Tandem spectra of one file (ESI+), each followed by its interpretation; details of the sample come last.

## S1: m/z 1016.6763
87.0443; 330 [C4H7O2+] / 89.0599; 999 [C4H9O2+] / 117.0914; 49 [C6H13O2+] / 121.0647; 147 [C8H9O+] / 131.0702; 83 [C6H11O3+] / 133.0860; 418 [C6H13O3+] / 147.0807; 177 [C10H11O+] / 149.0963; 69 [C10H13O+] / 165.0909; 66 [C10H13O2+] / 175.0966; 59 [C8H15O4+] / 177.1121; 101 [C8H17O4+] / 177.1274; 59 [C12H17O+] / 233.1902; 295 [C16H25O+] / 277.2168; 256 [C18H29O2+]
Assignment: Likely formula C50H94O19 ([M+NH4]+, ion C50H98NO19+). (p = 0.89). It comes off at 5.9 min.
Chance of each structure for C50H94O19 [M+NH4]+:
  0.48 CC(C)(C)CC(C)(C)c1ccc(OCCOCCOCCOCCOCCOCCOCCOCCOCCOCCOCCOCCOCCOCCOCCOCCOCCOCCO)cc1
  0.21 CCCCCCCCc1ccc(OCCOCCOCCOCCOCCOCCOCCOCCOCCOCCOCCOCCOCCOCCOCCOCCOCCOCCO)cc1
  0.31 other

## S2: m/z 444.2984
89.0597; 159 [C4H9O2+] / 93.0700; 103 [C7H9+] / 95.0857; 473 [C7H11+] / 99.0442; 126 [C5H7O2+] / 107.0857; 129 [C8H11+] / 109.0648; 84 [C7H9O+] / 109.1014; 107 [C8H13+] / 113.0962; 999 [C7H13O+] / 119.0859; 88 [C9H11+] / 121.0654; 95 [C8H9O+] / 123.0808; 129 [C8H11O+] / 125.0963; 147 [C8H13O+] / 133.0861; 103 [C6H13O3+] / 409.2617; 110
Assignment: Tentative composition C23H42NO7+. This scan alone may not settle the call. (p = 0.65). It comes off at 4.4 min.

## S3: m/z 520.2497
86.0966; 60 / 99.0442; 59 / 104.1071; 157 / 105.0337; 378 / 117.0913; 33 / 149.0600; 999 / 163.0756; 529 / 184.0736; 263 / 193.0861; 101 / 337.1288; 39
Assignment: Small ions: 104.1071 C5H14NO+, 99.0442 C5H7O2+, 86.0966 C5H12N+. Formula candidates: C20H39N3NaO11+ (95% of fragment height). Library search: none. It comes off at 5.6 min.

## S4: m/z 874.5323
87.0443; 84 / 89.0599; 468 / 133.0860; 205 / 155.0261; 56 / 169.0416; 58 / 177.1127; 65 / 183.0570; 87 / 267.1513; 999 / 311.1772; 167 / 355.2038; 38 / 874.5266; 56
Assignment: Tentative composition C48H76NO13+. Another ion of the same compound would help confirm this. Some main peaks are unassigned, so the spectrum may be mixed. It comes off at 6.1 min.

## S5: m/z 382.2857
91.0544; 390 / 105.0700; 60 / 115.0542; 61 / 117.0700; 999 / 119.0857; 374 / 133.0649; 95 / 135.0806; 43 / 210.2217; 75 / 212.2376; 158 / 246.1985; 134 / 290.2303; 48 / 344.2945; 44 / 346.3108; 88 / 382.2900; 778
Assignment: Small ions: 119.0857 C9H11+, 117.0700 C9H9+, 115.0542 C9H7+, 105.0700 C8H9+, 91.0544 C7H7+. Formula candidates: C24H36N3O+ (79% of fragment height). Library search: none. It comes off at 5.4 min.

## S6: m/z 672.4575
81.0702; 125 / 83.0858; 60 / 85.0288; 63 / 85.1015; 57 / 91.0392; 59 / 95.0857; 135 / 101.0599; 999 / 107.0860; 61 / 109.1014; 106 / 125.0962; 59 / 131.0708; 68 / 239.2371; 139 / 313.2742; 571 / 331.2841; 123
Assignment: Small ions: 131.0708 C6H11O3+, 125.0962 C8H13O+, 109.1014 C8H13+, 107.0860 C8H11+, 101.0599 C5H9O2+, 95.0857 C7H11+, 91.0392 C3H7O3+, 85.1015 C6H13+, 85.0288 C4H5O2+, 83.0858 C6H11+, 81.0702 C6H9+. Formula candidates: C34H68NNaO8P+ (100% of fragment height). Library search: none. It comes off at 5.7 min.

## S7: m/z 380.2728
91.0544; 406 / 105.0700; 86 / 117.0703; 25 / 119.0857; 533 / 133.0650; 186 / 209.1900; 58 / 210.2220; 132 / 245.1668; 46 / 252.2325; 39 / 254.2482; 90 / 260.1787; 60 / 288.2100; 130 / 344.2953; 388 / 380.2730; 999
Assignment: Precursor loses HCl to 344.2953. Small ions: 119.0857 C9H11+, 105.0700 C8H9+, 91.0544 C7H7+. Formula: undetermined. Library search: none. It comes off at 5.3 min.

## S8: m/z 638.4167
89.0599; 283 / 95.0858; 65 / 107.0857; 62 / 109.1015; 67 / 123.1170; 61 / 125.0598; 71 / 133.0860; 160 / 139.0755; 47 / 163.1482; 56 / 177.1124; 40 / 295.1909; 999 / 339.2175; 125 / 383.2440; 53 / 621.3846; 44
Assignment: Small ions: 163.1482 C12H19+, 133.0860 C6H13O3+, 125.0598 C7H9O2+, 123.1170 C9H15+, 109.1015 C8H13+, 107.0857 C8H11+, 95.0858 C7H11+, 89.0599 C4H9O2+. Formula candidates: C35H61NO7P+ (96% of fragment height). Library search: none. It comes off at 5.1 min.

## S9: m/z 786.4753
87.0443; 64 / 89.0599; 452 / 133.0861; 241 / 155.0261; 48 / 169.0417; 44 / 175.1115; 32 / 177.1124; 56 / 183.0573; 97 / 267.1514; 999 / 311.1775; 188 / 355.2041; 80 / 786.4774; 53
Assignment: Small ions: 133.0861 C6H13O3+, 89.0599 C4H9O2+, 87.0443 C4H7O2+. Formula: undetermined. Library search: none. It comes off at 6.2 min.

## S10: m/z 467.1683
81.0702; 21 [C6H9+] / 95.0857; 16 [C7H11+] / 99.0416; 22 [C3H8NaO2+] / 105.0339; 22 [C7H5O+] / 107.0857; 16 [C8H11+] / 109.1012; 15 [C8H13+] / 119.0857; 14 [C9H11+] / 121.1013; 16 [C9H13+] / 163.0757; 19 [C10H11O2+] / 247.0580; 170 [C11H12NaO5+] / 261.1101; 167 [C13H18NaO4+] / 345.1310; 94 [C17H22NaO6+] / 409.1264; 74 [C21H22NaO7+] / 467.1681; 999 [C24H28NaO8+ (precursor)]
Assignment: Tentative composition C24H28NaO8+. (p = 0.88). It comes off at 5.4 min.

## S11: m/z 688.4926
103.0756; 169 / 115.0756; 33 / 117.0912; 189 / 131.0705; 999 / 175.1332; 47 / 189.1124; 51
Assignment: Formula candidates: C37H71NO8P+ (100% of fragment height). Top candidate: [M+H]+ of C37H70NO8P. If C37H71NO8P+: fragment formulas: 189.1124 C9H17O4+, 175.1332 C9H19O3+, 131.0705 C6H11O3+, 117.0912 C6H13O2+, 103.0756 C5H11O2+. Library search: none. It comes off at 5.2 min.

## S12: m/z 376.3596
91.0544; 169 [C7H7+] / 117.0701; 39 / 119.0858; 999 [C9H11+] / 256.2639; 166 [C16H34NO+] / 284.2591; 57 / 376.3593; 387 [C25H46NO+ (precursor)]
Assignment: Likely formula C25H46NO ([M]+, ion C25H46NO+). (p = 0.76). It comes off at 5.2 min.
Chance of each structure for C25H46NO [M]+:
  0.15 CCc1ccc(C[N+](C)(C)CCCCCCCCCCCCCCO)cc1 (in silico)
  0.85 other

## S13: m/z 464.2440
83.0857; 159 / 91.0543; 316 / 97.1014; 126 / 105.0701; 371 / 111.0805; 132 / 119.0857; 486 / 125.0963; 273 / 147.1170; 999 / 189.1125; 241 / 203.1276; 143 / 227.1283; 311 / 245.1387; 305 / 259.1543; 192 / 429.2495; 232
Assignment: Formula candidates: C28H34NO5+ (95% of fragment height). If C28H34NO5+: fragments: 259.1543 C13H23O5+, 245.1387 C12H21O5+, 227.1283 C12H19O4+, 203.1276 C10H19O4+, 189.1125 C9H17O4+, 147.1170 C11H15+, 125.0963 C8H13O+, 119.0857 C9H11+, 111.0805 C7H11O+, 105.0701 C8H9+, 97.1014 C7H13+, 91.0543 C7H7+, 83.0857 C6H11+. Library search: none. It comes off at 4.9 min.

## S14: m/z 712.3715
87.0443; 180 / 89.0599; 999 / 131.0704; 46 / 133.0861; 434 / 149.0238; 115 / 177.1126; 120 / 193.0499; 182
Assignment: Small ions: 133.0861 C6H13O3+, 89.0599 C4H9O2+, 87.0443 C4H7O2+. Formula: undetermined. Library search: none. It comes off at 3.6 min.

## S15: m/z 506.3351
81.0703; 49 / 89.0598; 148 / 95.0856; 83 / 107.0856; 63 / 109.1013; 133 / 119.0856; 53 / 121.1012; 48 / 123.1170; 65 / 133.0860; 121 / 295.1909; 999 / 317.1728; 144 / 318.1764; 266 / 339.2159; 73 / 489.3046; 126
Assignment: Small ions: 133.0860 C6H13O3+, 123.1170 C9H15+, 119.0856 C9H11+, 109.1013 C8H13+, 107.0856 C8H11+, 95.0856 C7H11+, 89.0598 C4H9O2+. Formula: undetermined. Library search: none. It comes off at 5.1 min.

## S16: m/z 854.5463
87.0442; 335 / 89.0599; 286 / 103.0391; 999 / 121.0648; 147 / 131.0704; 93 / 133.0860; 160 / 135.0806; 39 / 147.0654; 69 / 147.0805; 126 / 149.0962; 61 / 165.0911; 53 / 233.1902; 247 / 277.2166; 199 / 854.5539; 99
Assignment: Small ions: 149.0962 C10H13O+, 133.0860 C6H13O3+, 131.0704 C6H11O3+, 121.0648 C8H9O+, 103.0391 C4H7O3+, 89.0599 C4H9O2+, 87.0442 C4H7O2+. Formula: undetermined. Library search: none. It comes off at 6.0 min.

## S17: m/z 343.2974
81.0702; 80 [C6H9+] / 95.0857; 127 [C7H11+] / 107.0855; 90 [C8H11+] / 109.1012; 109 [C8H13+] / 119.0856; 86 [C9H11+] / 121.1013; 77 [C9H13+] / 125.0962; 85 [C8H13O+] / 133.1015; 83 [C10H13+] / 145.1015; 112 [C11H13+] / 159.1170; 111 [C12H15+] / 173.1326; 75 [C13H17+] / 199.1485; 77 / 215.1799; 139 [C16H23+] / 240.2326; 999 [C15H30NO+]
Assignment: Tentative composition C19H39N2O3+. (p = 0.65). It comes off at 4.6 min.

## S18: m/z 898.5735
87.0442; 340 [C4H7O2+] / 89.0599; 301 [C4H9O2+] / 103.0391; 999 [C4H7O3+] / 121.0648; 145 [C8H9O+] / 131.0705; 92 [C6H11O3+] / 133.0861; 164 [C6H13O3+] / 135.0806; 40 [C9H11O+] / 147.0655; 71 [C6H11O4+] / 147.0806; 118 [C10H11O+] / 149.0966; 63 [C10H13O+] / 165.0910; 63 [C10H13O2+] / 233.1904; 241 [C16H25O+] / 277.2167; 211 [C18H29O2+] / 898.5734; 82 [C44H84NO17+ (precursor)]
Assignment: Likely formula C44H80O17 ([M+NH4]+, ion C44H84NO17+). This scan alone may not settle the call. (p = 0.91). It comes off at 6.0 min.
Chance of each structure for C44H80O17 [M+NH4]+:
  0.24 CCCCCCCCc1ccc(OCCOCCOCCOCCOCCOCCOCCOCCOCCOCCOCCOCCOCCOCCOCC(=O)O)cc1
  0.08 CC(C)(C)CC(C)(C)c1ccc(OCCOCCOCCOCCOCCOCCOCCOCCOCCOCCOCCOCCOCCOCCOCC(=O)O)cc1 (in silico)
  0.68 other

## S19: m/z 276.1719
119.0857; 115 [C9H11+] / 134.0714; 999 [C7H8N3+] / 276.1716; 216 [C15H22N3O2+ (precursor)]
Assignment: Likely formula C15H21N3O2 ([M+H]+, ion C15H22N3O2+). (p = 0.72). It comes off at 4.9 min.

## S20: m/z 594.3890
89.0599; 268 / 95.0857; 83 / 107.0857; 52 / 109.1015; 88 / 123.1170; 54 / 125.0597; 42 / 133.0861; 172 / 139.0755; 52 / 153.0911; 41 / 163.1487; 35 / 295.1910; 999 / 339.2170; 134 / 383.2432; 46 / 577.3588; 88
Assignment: Small ions: 133.0861 C6H13O3+, 123.1170 C9H15+, 109.1015 C8H13+, 107.0857 C8H11+, 95.0857 C7H11+, 89.0599 C4H9O2+. Formula: undetermined. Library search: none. It comes off at 5.0 min.

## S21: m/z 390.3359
91.0544; 51 [C7H7+] / 115.0544; 49 [C9H7+] / 117.0700; 999 [C9H9+] / 119.0857; 30 / 212.2375; 135 [C14H30N+] / 390.3373; 468 [C25H44NO2+ (precursor)]
Assignment: Tentative composition C25H44NO2+. (p = 0.68). It comes off at 6.1 min.

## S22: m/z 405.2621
81.0701; 31 [C6H9+] / 91.0544; 178 [C7H7+] / 92.0577; 53 / 107.0856; 34 [C8H11+] / 109.1012; 29 [C8H13+] / 117.0699; 50 [C9H9+] / 119.0857; 97 [C9H11+] / 120.0892; 42 / 121.1011; 25 [C9H13+] / 133.1012; 26 [C10H13+] / 293.1357; 29 [C14H22NaO5+] / 312.3262; 25 / 313.3297; 55 / 405.2615; 999 [C22H38NaO5+ (precursor)]
Assignment: [M+Na]+ of C22H38O5, probably Triton X-45(n=4), CC(C)(C)CC(C)(C)c1ccc(OCCOCCOCCOCCO)cc1. Another ion of the same compound would help confirm this. (p = 0.72). It comes off at 6.1 min.

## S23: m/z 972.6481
87.0442; 363 [C4H7O2+] / 89.0598; 999 [C4H9O2+] / 117.0911; 55 [C6H13O2+] / 121.0649; 204 [C8H9O+] / 131.0703; 78 [C6H11O3+] / 133.0860; 481 [C6H13O3+] / 147.0805; 180 [C10H11O+] / 149.0963; 77 [C10H13O+] / 163.1118; 49 [C11H15O+] / 165.0911; 72 [C10H13O2+] / 175.0968; 60 [C8H15O4+] / 177.1124; 102 [C8H17O4+] / 233.1904; 333 [C16H25O+] / 277.2163; 272 [C18H29O2+]
Assignment: Likely formula C48H90O18 ([M+NH4]+, ion C48H94NO18+). (p = 0.70). It comes off at 5.9 min.
Chance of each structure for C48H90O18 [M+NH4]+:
  0.41 CC(C)(C)CC(C)(C)c1ccc(OCCOCCOCCOCCOCCOCCOCCOCCOCCOCCOCCOCCOCCOCCOCCOCCOCCO)cc1
  0.09 CCCCCCCCc1ccc(OCCOCCOCCOCCOCCOCCOCCOCCOCCOCCOCCOCCOCCOCCOCCOCCOCCO)cc1
  0.50 other

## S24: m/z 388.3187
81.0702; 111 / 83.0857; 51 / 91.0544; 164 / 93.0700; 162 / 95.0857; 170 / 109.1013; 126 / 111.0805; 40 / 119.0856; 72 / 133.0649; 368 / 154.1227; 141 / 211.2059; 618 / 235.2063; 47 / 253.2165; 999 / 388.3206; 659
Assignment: Small ions: 154.1227 C9H16NO+, 119.0856 C9H11+, 109.1013 C8H13+, 95.0857 C7H11+, 93.0700 C7H9+, 91.0544 C7H7+, 83.0857 C6H11+, 81.0702 C6H9+. Formula: undetermined. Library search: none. It comes off at 5.5 min.

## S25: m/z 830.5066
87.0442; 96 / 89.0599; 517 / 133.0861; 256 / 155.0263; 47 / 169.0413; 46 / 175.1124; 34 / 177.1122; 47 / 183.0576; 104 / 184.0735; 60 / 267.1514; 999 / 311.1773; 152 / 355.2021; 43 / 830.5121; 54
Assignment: Tentative composition C46H72NO12+. Another ion of the same compound would help confirm this. It comes off at 6.2 min.

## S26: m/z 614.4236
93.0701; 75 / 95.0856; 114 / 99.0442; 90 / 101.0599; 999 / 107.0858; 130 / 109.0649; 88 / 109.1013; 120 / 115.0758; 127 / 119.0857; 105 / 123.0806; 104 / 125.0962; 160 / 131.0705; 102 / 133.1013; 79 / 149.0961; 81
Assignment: Small ions: 133.1013 C10H13+, 131.0705 C6H11O3+, 125.0962 C8H13O+, 123.0806 C8H11O+, 119.0857 C9H11+, 115.0758 C6H11O2+, 109.1013 C8H13+, 109.0649 C7H9O+, 107.0858 C8H11+, 101.0599 C5H9O2+, 99.0442 C5H7O2+, 95.0856 C7H11+, 93.0701 C7H9+. Formula candidates: C40H56NO4+ (96% of fragment height). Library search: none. It comes off at 5.4 min.

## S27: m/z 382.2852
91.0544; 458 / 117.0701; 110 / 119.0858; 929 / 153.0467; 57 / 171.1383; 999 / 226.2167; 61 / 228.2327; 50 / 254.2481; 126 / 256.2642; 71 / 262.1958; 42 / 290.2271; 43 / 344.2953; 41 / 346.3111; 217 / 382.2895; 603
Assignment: Small ions: 171.1383 C10H19O2+, 119.0858 C9H11+, 117.0701 C9H9+, 91.0544 C7H7+. Formula: undetermined. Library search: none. It comes off at 4.9 min.

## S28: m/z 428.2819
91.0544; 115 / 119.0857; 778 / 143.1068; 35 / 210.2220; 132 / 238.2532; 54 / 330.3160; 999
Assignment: Formula candidates: C23H42NO4S+ (100% of fragment height). Top candidate: [M+H]+ of C23H41NO4S. If C23H42NO4S+: main product ions: 330.3160 C23H40N+, 238.2532 C16H32N+, 210.2220 C14H28N+, 119.0857 C9H11+, 91.0544 C7H7+. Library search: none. It comes off at 4.4 min.

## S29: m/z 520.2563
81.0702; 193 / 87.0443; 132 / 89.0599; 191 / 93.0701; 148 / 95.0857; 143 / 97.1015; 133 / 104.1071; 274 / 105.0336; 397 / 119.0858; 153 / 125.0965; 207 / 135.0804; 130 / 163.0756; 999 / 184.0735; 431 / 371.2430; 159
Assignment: Small ions: 125.0965 C8H13O+, 119.0858 C9H11+, 104.1071 C5H14NO+, 97.1015 C7H13+, 95.0857 C7H11+, 93.0701 C7H9+, 89.0599 C4H9O2+, 87.0443 C4H7O2+, 81.0702 C6H9+. Formula candidates: C27H38NO9+ (96% of fragment height). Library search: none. It comes off at 5.7 min.

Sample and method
Organism listed for the study: Homo sapiens
Acquired on: Q Exactive
Preparation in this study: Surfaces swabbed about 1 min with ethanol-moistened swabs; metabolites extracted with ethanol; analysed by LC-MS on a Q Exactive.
Material: surface swab
Extract: ethanol
Setting: house
Title: Homechem LCMS data
Repository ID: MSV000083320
